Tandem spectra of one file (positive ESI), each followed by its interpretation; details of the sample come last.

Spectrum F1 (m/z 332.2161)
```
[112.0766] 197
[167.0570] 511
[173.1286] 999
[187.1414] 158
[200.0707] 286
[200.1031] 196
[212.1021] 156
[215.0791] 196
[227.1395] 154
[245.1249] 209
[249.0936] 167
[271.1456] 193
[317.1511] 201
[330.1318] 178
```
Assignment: Tentative composition C15H30N3O5+. The call may need more than this one scan. (p = 0.54). RT = 146 s.
Annotated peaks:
- 227.1395 C11H19N2O3+
- 215.0791 C9H13NO5+•
- 200.1031 C8H14N3O3+
- 173.1286 C8H17N2O2+
- 167.0570 C8H9NO3+•
- 112.0766 C6H10NO+

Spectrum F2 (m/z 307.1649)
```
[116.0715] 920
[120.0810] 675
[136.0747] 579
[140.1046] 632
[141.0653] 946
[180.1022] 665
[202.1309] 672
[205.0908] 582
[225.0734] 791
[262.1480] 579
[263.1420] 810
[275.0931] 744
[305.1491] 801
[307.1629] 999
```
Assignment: Tentative composition C16H23N2O4+. RT = 150 s

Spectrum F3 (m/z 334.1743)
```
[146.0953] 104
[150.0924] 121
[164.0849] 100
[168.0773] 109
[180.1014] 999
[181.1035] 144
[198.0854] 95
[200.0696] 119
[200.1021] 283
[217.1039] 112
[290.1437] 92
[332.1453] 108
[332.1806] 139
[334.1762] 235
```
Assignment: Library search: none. Candidate ion formulas, none certain: C17H24N3O4+ 0.08. By mass alone: 150.0924 C9H12NO+. RT = 150 s

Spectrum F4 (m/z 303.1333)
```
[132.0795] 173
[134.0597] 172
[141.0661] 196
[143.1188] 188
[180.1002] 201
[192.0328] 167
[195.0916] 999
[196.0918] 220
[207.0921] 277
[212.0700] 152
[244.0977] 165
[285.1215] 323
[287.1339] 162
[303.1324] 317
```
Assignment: C16H19N2O4+; most likely C16H18N2O4 as [M+H]+. No structure assigned. RT = 151 s

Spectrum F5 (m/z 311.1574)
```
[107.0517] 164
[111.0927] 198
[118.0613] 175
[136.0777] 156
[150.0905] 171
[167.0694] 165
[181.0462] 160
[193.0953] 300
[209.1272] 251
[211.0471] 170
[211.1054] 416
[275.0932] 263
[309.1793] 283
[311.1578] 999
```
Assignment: Tentative composition C15H23N2O5+. A better scan would help confirm this. RT = 152 s

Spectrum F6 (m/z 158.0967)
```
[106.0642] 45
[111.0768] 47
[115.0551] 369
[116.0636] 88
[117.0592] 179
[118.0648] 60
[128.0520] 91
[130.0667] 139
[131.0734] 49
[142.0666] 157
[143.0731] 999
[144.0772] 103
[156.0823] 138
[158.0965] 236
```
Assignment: C11H12N+; most likely C11H11N as [M+H]+. No structure assigned. A better scan would help confirm this. (p = 0.88). RT = 154 s.
Candidates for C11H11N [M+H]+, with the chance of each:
- 2,6-Dimethylquinoline, Cc1ccc2nc(C)ccc2c1 23%
- none of these 77%
Annotated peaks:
- 158.0965 C11H12N+ precursor
- 143.0731 C10H9N+•
- 115.0551 C9H7+ (C2H5N lost)
- 106.0642 C7H8N+ (C4H4 lost)

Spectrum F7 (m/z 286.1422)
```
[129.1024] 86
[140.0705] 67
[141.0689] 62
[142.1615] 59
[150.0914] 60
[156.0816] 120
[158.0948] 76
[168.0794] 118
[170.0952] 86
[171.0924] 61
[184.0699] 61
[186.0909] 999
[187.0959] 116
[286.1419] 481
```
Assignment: C17H20NO3+; most likely C17H19NO3 as [M+H]+. No structure assigned. (p = 0.74). RT = 155 s.
Annotated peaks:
- 286.1419 C17H20NO3+ precursor
- 186.0909 C12H12NO+
- 170.0952 C12H12N+
- 168.0794 C9H12O3+•
- 156.0816 C11H10N+
- 150.0914 C9H12NO+
- 141.0689 C11H9+
- 140.0705 C7H10NO2+

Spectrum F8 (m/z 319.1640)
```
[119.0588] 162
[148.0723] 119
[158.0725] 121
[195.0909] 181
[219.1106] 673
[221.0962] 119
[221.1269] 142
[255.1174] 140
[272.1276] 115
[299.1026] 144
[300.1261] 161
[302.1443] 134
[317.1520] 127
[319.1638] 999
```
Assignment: Tentative composition C17H23N2O4+. A better scan would help confirm this. RT = 157 s

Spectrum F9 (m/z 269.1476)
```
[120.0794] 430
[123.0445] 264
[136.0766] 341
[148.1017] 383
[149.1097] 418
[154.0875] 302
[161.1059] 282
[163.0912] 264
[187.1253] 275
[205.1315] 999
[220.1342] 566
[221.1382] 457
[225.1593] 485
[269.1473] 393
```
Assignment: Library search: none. No confident formula. Precursor loses CO2 to 225.1593, CH2O2 + H2O to 205.1315. RT = 157 s

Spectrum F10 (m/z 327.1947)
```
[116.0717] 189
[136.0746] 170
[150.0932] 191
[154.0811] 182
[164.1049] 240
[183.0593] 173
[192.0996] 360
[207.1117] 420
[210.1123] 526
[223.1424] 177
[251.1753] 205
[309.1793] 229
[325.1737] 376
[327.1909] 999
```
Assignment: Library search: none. No confident formula. By mass alone: 116.0717 C5H10NO2+. RT = 158 s

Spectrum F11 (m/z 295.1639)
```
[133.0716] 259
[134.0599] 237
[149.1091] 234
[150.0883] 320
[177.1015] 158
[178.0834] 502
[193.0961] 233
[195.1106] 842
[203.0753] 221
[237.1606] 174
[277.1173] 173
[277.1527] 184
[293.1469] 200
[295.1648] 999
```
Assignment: Tentative composition C15H23N2O4+. A better scan would help confirm this. RT = 158 s

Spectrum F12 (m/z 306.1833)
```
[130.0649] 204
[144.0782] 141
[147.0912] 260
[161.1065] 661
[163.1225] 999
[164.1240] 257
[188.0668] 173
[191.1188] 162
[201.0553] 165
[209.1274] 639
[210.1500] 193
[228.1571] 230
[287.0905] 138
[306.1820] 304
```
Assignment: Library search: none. Candidate ion formulas, none certain: C13H28N3O3S+ 0.33. By mass alone: 130.0649 C9H8N+. Often a marker: 130.0649 (indole methylene); isomers are possible. RT = 160 s

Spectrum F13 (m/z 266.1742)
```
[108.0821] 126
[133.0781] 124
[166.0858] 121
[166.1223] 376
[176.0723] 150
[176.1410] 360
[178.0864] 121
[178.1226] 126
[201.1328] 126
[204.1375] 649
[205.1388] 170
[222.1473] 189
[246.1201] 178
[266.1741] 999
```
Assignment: C15H24NO3+; most likely C15H23NO3 as [M+H]+. No structure assigned. RT = 163 s

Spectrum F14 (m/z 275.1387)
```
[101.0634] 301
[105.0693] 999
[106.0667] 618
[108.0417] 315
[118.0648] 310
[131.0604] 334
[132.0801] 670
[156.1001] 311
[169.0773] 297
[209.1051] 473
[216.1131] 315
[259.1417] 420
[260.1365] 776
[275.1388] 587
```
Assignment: Tentative composition C15H19N2O3+. A better scan would help confirm this. Much of the strong signal is not assigned to this ion. RT = 164 s

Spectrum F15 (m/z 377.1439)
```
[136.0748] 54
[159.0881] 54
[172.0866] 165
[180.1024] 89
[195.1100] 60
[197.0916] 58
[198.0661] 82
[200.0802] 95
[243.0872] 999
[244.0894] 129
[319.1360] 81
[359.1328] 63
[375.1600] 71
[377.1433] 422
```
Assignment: Likely Riboflavin, Cc1cc2nc3c(=O)[nH]c(=O)nc-3n(CC(O)C(O)C(O)CO)c2cc1C (C17H20N4O6, [M+H]+). Likely class: Pteridines and derivatives. (p = 0.72). RT = 165 s.
Candidates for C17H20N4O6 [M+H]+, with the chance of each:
- Riboflavin, Cc1cc2nc3c(=O)[nH]c(=O)nc-3n(CC(O)C(O)C(O)CO)c2cc1C 72%
- Cc1cc2nc(-c3nnco3)c(=O)n(CC(O)C(O)C(O)CO)c2cc1C 7%
- Cc1cc2nc3[nH]c(=O)n(CC(O)C(O)C(O)CO)c(=O)c3nc2cc1C 6%
- Cc1cccc2c1nc1c(=O)n(C)c(=O)nc-1n2CC(O)C(O)C(O)CO 5%
- none of these 10%
Annotated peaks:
- 377.1433 C17H21N4O6+ precursor
- 359.1328 C17H19N4O5+ (H2O lost)
- 198.0661 C11H8N3O+
- 197.0916 C9H13N2O3+
- 180.1024 C10H14NO2+
- 172.0866 C10H10N3+
- 159.0881 C5H11N4O2+
- 136.0748 C8H10NO+

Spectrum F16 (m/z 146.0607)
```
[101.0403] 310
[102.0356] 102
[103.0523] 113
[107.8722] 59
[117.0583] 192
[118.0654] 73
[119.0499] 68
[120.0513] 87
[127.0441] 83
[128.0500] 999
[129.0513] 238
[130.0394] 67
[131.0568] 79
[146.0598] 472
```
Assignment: Ion formula C9H8NO+; adduct and structure open. A better scan would help confirm this. (p = 0.96). RT = 167 s.
Annotated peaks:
- 146.0598 C9H8NO+ precursor
- 128.0500 C9H6N+ (H2O lost)
- 119.0499 C8H7O+ (HCN lost)
- 118.0654 C8H8N+ (CO lost)
- 117.0583 C8H7N+•

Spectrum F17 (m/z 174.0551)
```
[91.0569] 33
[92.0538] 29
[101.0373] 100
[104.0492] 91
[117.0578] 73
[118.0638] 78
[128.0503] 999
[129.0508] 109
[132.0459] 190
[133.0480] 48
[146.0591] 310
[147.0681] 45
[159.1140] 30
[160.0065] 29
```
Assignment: Tentative composition C10H8NO2+. Another ion of the same compound would help confirm this. (p = 0.83). RT = 169 s.
Annotated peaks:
- 146.0591 C9H8NO+ (CO lost)
- 128.0503 C9H6N+ (CH2O2 lost)
- 104.0492 C7H6N+ (C3H2O2 lost)

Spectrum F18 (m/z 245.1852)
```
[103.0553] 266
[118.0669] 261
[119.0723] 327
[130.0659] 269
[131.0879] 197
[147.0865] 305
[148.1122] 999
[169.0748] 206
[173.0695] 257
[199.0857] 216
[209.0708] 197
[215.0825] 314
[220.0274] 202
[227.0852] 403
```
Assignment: Tentative composition C12H25N2O3+. The call may need more than this one scan. Much of the strong signal is not assigned to this ion. RT = 170 s

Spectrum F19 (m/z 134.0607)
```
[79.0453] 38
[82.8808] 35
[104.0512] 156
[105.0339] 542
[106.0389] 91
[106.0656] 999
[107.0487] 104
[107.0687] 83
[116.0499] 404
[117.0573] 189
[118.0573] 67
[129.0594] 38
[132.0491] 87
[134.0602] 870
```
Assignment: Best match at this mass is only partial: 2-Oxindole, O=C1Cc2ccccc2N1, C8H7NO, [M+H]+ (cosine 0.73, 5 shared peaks). No confident formula. Precursor loses H2O to 116.0499, CO to 106.0656, CH2O to 104.0512. By mass alone: 116.0499 C8H6N+, 106.0656 C7H8N+. RT = 171 s

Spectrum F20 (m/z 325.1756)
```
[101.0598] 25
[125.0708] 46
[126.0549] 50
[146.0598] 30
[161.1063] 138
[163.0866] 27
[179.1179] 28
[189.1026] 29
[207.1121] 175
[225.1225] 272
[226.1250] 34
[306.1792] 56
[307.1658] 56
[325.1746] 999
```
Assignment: Tentative composition C16H25N2O5+. A better scan would help confirm this. (p = 0.73). RT = 172 s.
Annotated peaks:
- 325.1746 C16H25N2O5+ precursor
- 307.1658 C16H23N2O4+ (H2O lost)
- 225.1225 C11H17N2O3+
- 207.1121 C11H15N2O2+
- 189.1026 C11H13N2O+
- 179.1179 C10H15N2O+
- 163.0866 C9H11N2O+
- 161.1063 C10H13N2+
- 146.0598 C9H8NO+
- 126.0549 C6H8NO2+
- 125.0708 C6H9N2O+
- 101.0598 C5H9O2+

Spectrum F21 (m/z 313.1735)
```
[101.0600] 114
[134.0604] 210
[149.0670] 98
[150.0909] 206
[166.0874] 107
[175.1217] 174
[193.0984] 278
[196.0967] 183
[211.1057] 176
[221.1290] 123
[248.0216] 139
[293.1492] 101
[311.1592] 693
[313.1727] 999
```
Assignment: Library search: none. Candidate ion formulas, none certain: C15H25N2O5+ 0.44. RT = 172 s

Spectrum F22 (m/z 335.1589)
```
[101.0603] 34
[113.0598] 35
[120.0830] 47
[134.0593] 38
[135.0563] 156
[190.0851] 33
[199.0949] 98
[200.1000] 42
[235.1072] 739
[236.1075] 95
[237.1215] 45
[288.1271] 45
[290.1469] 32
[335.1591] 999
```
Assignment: C17H23N2O5+; most likely C17H22N2O5 as [M+H]+. No structure assigned. A better scan would help confirm this. (p = 0.77). RT = 173 s.
Annotated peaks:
- 335.1591 C17H23N2O5+ precursor
- 236.1075 C16H14NO+ (CH9NO4 lost)
- 235.1072 C12H15N2O3+
- 190.0851 C11H12NO2+
- 135.0563 C7H7N2O+
- 134.0593 C8H8NO+
- 113.0598 C6H9O2+
- 101.0603 C5H9O2+

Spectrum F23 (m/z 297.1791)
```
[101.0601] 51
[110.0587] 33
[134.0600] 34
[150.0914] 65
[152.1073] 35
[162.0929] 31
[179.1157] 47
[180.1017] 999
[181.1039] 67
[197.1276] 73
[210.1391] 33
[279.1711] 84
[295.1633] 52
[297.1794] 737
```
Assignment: Tentative composition C15H25N2O4+. (p = 0.58). RT = 174 s.
Annotated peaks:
- 297.1794 C15H25N2O4+ precursor
- 279.1711 C15H23N2O3+ (H2O lost)
- 197.1276 C10H17N2O2+
- 180.1017 C10H14NO2+
- 150.0914 C9H12NO+
- 101.0601 C5H9O2+

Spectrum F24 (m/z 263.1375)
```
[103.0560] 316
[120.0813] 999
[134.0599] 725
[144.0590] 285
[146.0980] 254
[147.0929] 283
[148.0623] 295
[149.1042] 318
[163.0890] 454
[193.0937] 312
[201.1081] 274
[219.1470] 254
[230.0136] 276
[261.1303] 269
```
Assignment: Tentative composition C14H19N2O3+. Much of the strong signal is not assigned to this ion. RT = 174 s

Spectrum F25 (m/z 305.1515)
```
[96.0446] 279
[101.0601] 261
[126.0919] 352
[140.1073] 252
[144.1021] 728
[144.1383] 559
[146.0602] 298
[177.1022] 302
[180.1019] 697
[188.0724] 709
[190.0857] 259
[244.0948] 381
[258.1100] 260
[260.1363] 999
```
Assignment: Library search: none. No confident formula. By mass alone: 126.0919 C7H12NO+. RT = 175 s

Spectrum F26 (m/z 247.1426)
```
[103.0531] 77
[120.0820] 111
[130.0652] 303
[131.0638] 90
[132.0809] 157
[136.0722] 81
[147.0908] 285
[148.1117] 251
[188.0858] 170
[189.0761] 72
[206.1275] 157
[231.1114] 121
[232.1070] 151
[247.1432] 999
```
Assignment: Tentative composition C14H19N2O2+. RT = 177 s

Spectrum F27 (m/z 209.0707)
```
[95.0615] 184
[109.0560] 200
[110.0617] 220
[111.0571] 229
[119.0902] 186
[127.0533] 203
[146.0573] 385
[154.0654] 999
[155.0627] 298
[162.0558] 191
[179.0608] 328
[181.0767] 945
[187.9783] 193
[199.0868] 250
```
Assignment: C13H9N2O+; most likely C13H8N2O as [M+H]+. No structure assigned. Much of the strong signal is not assigned to this ion. RT = 177 s

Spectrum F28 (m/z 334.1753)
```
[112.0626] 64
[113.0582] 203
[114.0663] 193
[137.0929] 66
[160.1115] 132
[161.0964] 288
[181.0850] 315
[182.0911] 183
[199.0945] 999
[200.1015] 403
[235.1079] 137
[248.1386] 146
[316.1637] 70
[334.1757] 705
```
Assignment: Tentative composition C17H24N3O4+. (p = 0.56). RT = 180 s.
Annotated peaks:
- 334.1757 C17H24N3O4+ precursor
- 316.1637 C17H22N3O3+ (H2O lost)
- 248.1386 C13H18N3O2+ (C4H6O2 lost)
- 235.1079 C12H15N2O3+ (C5H9NO lost)
- 200.1015 C8H14N3O3+
- 199.0945 C8H13N3O3+•
- 182.0911 C8H12N3O2+
- 181.0850 C10H13O3+
- 161.0964 C11H13O+
- 160.1115 C11H14N+
- 137.0929 C4H13N2O3+
- 114.0663 C4H8N3O+

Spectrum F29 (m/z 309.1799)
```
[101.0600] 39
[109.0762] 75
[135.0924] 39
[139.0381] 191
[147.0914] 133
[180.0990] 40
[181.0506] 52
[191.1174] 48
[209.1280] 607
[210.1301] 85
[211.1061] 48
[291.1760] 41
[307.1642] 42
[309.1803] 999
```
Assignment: Tentative composition C16H25N2O4+. (p = 0.67). RT = 180 s.
Annotated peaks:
- 309.1803 C16H25N2O4+ precursor
- 209.1280 C11H17N2O2+
- 191.1174 C11H15N2O+
- 181.0506 C9H9O4+
- 147.0914 C9H11N2+
- 139.0381 C7H7O3+
- 135.0924 C8H11N2+
- 109.0762 C6H9N2+
- 101.0600 C5H9O2+

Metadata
Source: Homo sapiens
Mass spectrometer: maXis
Sample: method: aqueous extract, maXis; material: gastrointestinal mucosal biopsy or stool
Study: Human dataset
Keywords: Human, Gastrointestinal tract
